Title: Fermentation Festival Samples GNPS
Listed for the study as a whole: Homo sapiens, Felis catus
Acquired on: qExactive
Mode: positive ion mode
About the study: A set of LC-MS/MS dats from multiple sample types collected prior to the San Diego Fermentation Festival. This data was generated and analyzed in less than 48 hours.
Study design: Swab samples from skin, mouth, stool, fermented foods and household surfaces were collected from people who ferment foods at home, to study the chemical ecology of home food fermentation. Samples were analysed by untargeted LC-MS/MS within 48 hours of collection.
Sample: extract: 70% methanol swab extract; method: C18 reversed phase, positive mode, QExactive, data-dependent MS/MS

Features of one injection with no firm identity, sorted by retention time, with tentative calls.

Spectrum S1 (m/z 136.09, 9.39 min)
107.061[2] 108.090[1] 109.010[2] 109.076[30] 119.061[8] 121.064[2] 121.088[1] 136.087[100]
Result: Formula: undetermined. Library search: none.

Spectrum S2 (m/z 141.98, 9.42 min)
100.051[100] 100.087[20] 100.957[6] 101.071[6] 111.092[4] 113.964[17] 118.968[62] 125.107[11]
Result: Formula: undetermined. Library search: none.

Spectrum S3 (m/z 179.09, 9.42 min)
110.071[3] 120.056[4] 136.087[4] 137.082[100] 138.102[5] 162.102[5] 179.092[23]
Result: By mass alone: 137.082 C6H9N4+. Formula: undetermined. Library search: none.

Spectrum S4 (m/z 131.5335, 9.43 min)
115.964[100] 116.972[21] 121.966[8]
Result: Likely inorganic or metal-containing ion. Estimated probability 0.80.

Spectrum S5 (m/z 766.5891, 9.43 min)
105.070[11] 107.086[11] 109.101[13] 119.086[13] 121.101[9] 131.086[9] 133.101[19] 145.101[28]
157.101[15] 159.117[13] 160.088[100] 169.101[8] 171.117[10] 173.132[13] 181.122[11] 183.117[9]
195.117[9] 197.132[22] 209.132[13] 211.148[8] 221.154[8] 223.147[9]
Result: By mass alone: 173.132 C13H17+, 171.117 C13H15+, 169.101 C13H13+, 159.117 C12H15+, 157.101 C12H13+, 145.101 C11H13+, 133.101 C10H13+, 131.086 C10H11+, 119.086 C9H11+, 109.101 C8H13+, 107.086 C8H11+, 105.070 C8H9+. Formula: undetermined. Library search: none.

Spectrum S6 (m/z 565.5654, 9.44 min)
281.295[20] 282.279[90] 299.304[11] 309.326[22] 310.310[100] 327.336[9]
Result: Formula: undetermined. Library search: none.

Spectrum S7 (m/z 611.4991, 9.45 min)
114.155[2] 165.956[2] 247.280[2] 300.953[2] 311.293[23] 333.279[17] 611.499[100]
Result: Formula: undetermined. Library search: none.

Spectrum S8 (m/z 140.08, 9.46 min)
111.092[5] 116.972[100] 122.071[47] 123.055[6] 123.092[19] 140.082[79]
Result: By mass alone: 123.055 C6H7N2O+, 122.071 C6H8N3+. Formula: undetermined. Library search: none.

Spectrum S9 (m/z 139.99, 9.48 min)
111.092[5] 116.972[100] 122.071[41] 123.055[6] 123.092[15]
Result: Formula: undetermined. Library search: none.

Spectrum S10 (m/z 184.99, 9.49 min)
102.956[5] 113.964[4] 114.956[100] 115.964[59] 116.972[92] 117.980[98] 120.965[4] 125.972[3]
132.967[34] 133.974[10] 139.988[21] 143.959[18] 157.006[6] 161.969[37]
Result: Likely inorganic or metal-containing ion. Estimated probability 0.80.

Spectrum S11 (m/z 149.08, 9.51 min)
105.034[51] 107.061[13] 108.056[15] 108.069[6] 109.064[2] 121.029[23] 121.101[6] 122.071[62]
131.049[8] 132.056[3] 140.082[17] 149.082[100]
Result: Formula: undetermined. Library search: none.

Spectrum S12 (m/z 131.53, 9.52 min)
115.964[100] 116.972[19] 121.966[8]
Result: Likely inorganic or metal-containing ion. Estimated probability 0.80.

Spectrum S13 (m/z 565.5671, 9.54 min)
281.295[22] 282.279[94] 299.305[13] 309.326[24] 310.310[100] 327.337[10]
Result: Formula: undetermined. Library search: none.

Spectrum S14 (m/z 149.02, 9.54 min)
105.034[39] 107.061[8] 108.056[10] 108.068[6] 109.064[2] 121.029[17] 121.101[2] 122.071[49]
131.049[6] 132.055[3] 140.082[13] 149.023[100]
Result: Formula: undetermined. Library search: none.

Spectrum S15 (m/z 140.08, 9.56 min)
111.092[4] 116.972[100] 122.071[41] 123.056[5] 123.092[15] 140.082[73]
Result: By mass alone: 122.071 C6H8N3+. Formula: undetermined. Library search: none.
